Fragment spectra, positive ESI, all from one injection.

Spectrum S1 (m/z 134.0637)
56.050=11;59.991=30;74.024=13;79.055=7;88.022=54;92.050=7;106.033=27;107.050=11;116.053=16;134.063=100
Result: Mass differences fit H2O to 116.053, C2H4 to 106.033, C2H6O to 88.022. CE 27.5.

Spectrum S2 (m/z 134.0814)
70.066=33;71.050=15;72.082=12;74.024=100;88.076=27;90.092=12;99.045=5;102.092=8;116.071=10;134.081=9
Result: [M+H]+ of C5H11NO3; best candidate, uncertain: 2-amino-4-hydroxypentanoic acid, CC(O)CC(N)C(=O)O. Confidence 0.59. CE 27.5.
Peaks:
m/z 134.081 precursor
m/z 116.071 C5H10NO2+ (loss of H2O)
m/z 99.045 C5H7O2+ (loss of H2O + NH3)
m/z 90.092 C4H12NO+ (loss of CO2)
m/z 88.076 C4H10NO+ (loss of CH2O2)
m/z 74.024 C2H4NO2+ (loss of C3H8O)
m/z 72.082 C4H10N+ (loss of CH2O3)
m/z 71.050 C4H7O+ (loss of CH5NO2)
m/z 70.066 C4H8N+ (loss of CH2O2 + H2O)
Ranked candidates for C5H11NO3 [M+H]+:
2-amino-4-hydroxypentanoic acid, CC(O)CC(N)C(=O)O: 59%
CCC(O)C(N)C(=O)O: 4%
2-Amino-4-hydroxy-3-methylbutanoic acid, CC(CO)C(N)C(=O)O: 3%
something else: 34%

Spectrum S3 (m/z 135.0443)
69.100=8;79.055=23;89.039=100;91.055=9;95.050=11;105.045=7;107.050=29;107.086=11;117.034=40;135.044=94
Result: Likely formula C8H6O2 ([M+H]+, ion C8H7O2+). Confidence 0.81. CE 27.5.
Peaks:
m/z 135.044 precursor
m/z 117.034 C8H5O+ (loss of H2O)
m/z 107.050 C7H7O+ (loss of CO)
m/z 91.055 C7H7+ (loss of CO2)
m/z 89.039 C7H5+ (loss of CH2O2)
m/z 79.055 C6H7+ (loss of C2O2)
Ranked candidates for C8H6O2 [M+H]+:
Phthalide, O=C1OCc2ccccc21: 5%
cycloocta-2,5,7-triene-1,4-dione, O=c1ccccc(=O)cc1: 5%
4H-1-benzofuran-2-one, O=C1C=C2CC=CC=C2O1: 4%
Phthalaldehyde, O=Cc1ccccc1C=O: 3%
something else: 83%

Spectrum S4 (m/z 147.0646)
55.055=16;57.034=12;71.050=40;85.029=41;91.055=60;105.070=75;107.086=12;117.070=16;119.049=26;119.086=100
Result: Fragments with one fitting formula: 85.029 C4H5O2+. CE 27.5.

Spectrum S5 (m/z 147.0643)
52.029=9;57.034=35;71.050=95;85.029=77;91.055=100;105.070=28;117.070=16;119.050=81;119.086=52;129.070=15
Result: No annotation. CE 27.5.

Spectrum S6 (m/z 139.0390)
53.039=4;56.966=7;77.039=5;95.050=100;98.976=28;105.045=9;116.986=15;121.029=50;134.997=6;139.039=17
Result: Tentative composition C7H7O3+. The call may need more than this one scan. Confidence 0.63. CE 27.5.
Peaks:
m/z 139.039 precursor
m/z 121.029 C7H5O2+ (loss of H2O)
m/z 95.050 C6H7O+ (loss of CO2)
m/z 77.039 C6H5+ (loss of CH2O3)
m/z 53.039 C4H5+ (loss of C3H2O3)

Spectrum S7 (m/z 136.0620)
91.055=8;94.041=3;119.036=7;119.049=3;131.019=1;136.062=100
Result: Ion formula C5H6N5+; adduct and structure open. CE 27.5.

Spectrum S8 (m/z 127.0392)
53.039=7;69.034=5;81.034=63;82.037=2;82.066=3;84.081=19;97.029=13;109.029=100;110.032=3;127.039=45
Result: Mass differences fit H2O to 109.029, CH2O to 97.029, CH2O2 to 81.034. Fragments with one fitting formula: 109.029 C6H5O2+, 97.029 C5H5O2+. CE 27.5.

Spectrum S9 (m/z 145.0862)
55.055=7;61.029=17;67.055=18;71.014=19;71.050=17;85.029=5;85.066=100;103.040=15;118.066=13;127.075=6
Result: Likely formula C7H12O3 ([M+H]+, ion C7H13O3+). Confidence 0.79. CE 27.5.
Peaks:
m/z 127.075 C7H11O2+ (loss of H2O)
m/z 103.040 C4H7O3+ (loss of C3H6)
m/z 85.066 C5H9O+ (loss of C2H4O2)
m/z 85.029 C4H5O2+ (loss of C3H8O)
m/z 71.050 C4H7O+ (loss of C3H6O2)
m/z 71.014 C3H3O2+ (loss of C4H10O)
m/z 67.055 C5H7+ (loss of C2H6O3)
m/z 61.029 C2H5O2+ (loss of C5H8O)
m/z 55.055 C4H7+ (loss of C3H6O3)

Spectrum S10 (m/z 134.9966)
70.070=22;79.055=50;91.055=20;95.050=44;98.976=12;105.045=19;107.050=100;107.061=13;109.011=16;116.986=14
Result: Mass differences fit H2O to 116.986, 2 H2O to 98.976. CE 27.5.

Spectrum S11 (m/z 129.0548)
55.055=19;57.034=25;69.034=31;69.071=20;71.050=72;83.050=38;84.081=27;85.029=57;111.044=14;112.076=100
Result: Mass differences fit H2O to 111.044, CH2O2 to 83.050, C2H4O2 to 69.034, C2H2O3 to 55.055. Fragments with one fitting formula: 111.044 C6H7O2+. CE 27.5.

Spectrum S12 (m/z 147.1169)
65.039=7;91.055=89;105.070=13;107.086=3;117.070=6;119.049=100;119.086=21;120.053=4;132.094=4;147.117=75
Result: Ion formula C11H15+; adduct and structure open. Confidence 1.00. CE 27.5.
Peaks:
m/z 147.117 precursor
m/z 119.086 C9H11+ (loss of C2H4)
m/z 117.070 C9H9+ (loss of C2H6)
m/z 105.070 C8H9+ (loss of C3H6)
m/z 91.055 C7H7+ (loss of C4H8)
m/z 65.039 C5H5+ (loss of C6H10)

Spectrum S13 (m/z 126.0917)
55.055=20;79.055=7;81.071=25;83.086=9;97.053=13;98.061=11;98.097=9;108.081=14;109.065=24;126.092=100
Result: Likely formula C7H11NO ([M+H]+, ion C7H12NO+). Confidence 0.86. CE 27.5.
Peaks:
m/z 126.092 precursor
m/z 109.065 C7H9O+ (loss of NH3)
m/z 108.081 C7H10N+ (loss of H2O)
m/z 98.097 C6H12N+ (loss of CO)
m/z 98.061 C5H8NO+ (loss of C2H4)
m/z 83.086 C6H11+ (loss of HNCO)
m/z 81.071 C6H9+ (loss of CH3NO)
m/z 79.055 C6H7+ (loss of CH5NO)
m/z 55.055 C4H7+ (loss of C3H5NO)
Ranked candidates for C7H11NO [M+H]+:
4-ethyl-3-methyl-1,2-dihydropyrrol-5-one, CCC1=C(C)CNC1=O: 17%
4-propyl-1,2-dihydropyrrol-5-one, CCCC1=CCNC1=O: 8%
something else: 75%

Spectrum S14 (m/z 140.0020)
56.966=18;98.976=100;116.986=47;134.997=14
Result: Likely inorganic or metal-containing ion. Confidence 0.80. CE 27.5.

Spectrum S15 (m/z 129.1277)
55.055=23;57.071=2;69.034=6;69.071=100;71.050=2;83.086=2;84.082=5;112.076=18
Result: Tentative composition C8H17O+. The call may need more than this one scan. Confidence 0.71. CE 27.5.
Peaks:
m/z 69.071 C5H9+ (loss of C3H8O)
m/z 55.055 C4H7+ (loss of C4H10O)

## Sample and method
Study organism: Bergenia purpurascens
Instrument: Q Exactive
Data set: Reference metabolome of Bergenia purpurascens, several tissues, redundant spectra removed
